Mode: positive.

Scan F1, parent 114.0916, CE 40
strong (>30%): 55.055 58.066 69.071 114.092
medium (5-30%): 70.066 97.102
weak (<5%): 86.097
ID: [M+H]+ of C6H11NO, probably Caprolactam, OC1=NCCCCC1. The spectrum may be mixed. Eluted at 722 s.
Fragment ions: m/z 55.055 C4H7+; m/z 58.066 C3H8N+; m/z 69.071 C5H9+; m/z 70.066 C4H8N+; m/z 114.092 C6H12NO+ (precursor)
Structure candidates for C6H11NO [M+H]+, most likely first: 77% Caprolactam, OC1=NCCCCC1; 23% not listed

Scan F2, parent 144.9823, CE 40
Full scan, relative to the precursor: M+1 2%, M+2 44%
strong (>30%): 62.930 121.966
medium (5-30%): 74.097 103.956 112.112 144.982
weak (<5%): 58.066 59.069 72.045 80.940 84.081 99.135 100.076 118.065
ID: Unassigned. Eluted at 698 s.

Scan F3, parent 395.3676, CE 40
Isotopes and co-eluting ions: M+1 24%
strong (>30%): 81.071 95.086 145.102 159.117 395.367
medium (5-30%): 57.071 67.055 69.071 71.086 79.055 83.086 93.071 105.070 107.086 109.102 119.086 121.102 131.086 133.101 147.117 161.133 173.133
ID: Ion C29H47+, likely [M+H-2H2O]+ of C29H50O2; structure open. Likely class: Steroids and steroid derivatives. Eluted at 706 s.
Fragment ions: m/z 57.071 C4H9+; m/z 67.055 C5H7+; m/z 69.071 C5H9+; m/z 71.086 C5H11+; m/z 79.055 C6H7+; m/z 81.071 C6H9+; m/z 83.086 C6H11+; m/z 93.071 C7H9+; m/z 95.086 C7H11+; m/z 105.070 C8H9+; m/z 107.086 C8H11+; m/z 109.102 C8H13+; m/z 119.086 C9H11+; m/z 121.102 C9H13+; m/z 131.086 C10H11+; m/z 133.101 C10H13+; m/z 145.102 C11H13+; m/z 147.117 C11H15+; m/z 159.117 C12H15+; m/z 161.133 C12H17+; m/z 173.133 C13H17+; m/z 395.367 C29H47+ (precursor)

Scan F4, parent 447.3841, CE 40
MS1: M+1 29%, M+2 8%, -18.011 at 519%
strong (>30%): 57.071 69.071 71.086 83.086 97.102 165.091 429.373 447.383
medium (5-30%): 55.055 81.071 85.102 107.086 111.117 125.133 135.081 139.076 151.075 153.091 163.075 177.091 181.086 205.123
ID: Tentative composition C29H51O3+. Another ion of the same compound would help confirm this. Eluted at 702 s.
Fragment ions: m/z 55.055 C4H7+; m/z 57.071 C4H9+; m/z 69.071 C5H9+; m/z 71.086 C5H11+; m/z 81.071 C6H9+; m/z 83.086 C6H11+; m/z 85.102 C6H13+; m/z 97.102 C7H13+; m/z 107.086 C8H11+; m/z 111.117 C8H15+; m/z 125.133 C9H17+; m/z 135.081 C9H11O+; m/z 139.076 C8H11O2+; m/z 151.075 C9H11O2+; m/z 153.091 C9H13O2+; m/z 163.075 C10H11O2+; m/z 165.091 C10H13O2+; m/z 177.091 C11H13O2+; m/z 181.086 C10H13O3+; m/z 205.123 C13H17O2+; m/z 429.373 C29H49O2+; m/z 447.383 C29H51O3+ (precursor)

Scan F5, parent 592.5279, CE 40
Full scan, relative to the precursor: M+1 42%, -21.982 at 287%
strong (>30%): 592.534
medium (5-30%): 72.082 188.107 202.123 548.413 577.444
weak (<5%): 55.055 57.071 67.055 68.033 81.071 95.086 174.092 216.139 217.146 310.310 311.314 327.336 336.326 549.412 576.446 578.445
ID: By mass alone: 95.086 C7H11+, 81.071 C6H9+, 72.082 C4H10N+, 67.055 C5H7+, 57.071 C4H9+, 55.055 C4H7+. Eluted at 742 s.

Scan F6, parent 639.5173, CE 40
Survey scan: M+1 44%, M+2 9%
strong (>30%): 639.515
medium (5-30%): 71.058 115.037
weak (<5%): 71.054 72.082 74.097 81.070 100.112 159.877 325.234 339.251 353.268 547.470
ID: By mass alone: 100.112 C6H14N+, 81.070 C6H9+, 74.097 C4H12N+, 72.082 C4H10N+. Eluted at 720 s.

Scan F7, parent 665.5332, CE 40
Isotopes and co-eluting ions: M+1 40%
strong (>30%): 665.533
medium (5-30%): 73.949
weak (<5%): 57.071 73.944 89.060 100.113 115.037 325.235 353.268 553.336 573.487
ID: By mass alone: 100.113 C6H14N+, 89.060 C4H9O2+, 57.071 C4H9+. Eluted at 732 s.

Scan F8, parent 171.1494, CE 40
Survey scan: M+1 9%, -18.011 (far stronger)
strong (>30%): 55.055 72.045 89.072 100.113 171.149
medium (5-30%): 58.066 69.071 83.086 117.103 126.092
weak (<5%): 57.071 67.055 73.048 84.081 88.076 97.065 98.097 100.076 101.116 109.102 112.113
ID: Ion C9H19N2O+, likely [M+H]+ of C9H18N2O; structure open. Eluted at 735 s.
Fragment ions: m/z 55.055 C4H7+; m/z 58.066 C3H8N+; m/z 69.071 C5H9+; m/z 72.045 C3H6NO+; m/z 83.086 C6H11+; m/z 89.072 C3H9N2O+; m/z 100.113 C6H14N+; m/z 117.103 C5H13N2O+; m/z 126.092 C7H12NO+; m/z 171.149 C9H19N2O+ (precursor)

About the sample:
Source: Mus musculus
Acquired on: ABI Sciex 5600 TripleTOF
Study design: Ovariectomized mice were given irisin or saline, with sham-operated mice as controls, to test effects on bone repair and gut protection. Fecal metabolomics was run on mice.
Material: Feces
Treatment: ovariectomy plus saline injection
Sample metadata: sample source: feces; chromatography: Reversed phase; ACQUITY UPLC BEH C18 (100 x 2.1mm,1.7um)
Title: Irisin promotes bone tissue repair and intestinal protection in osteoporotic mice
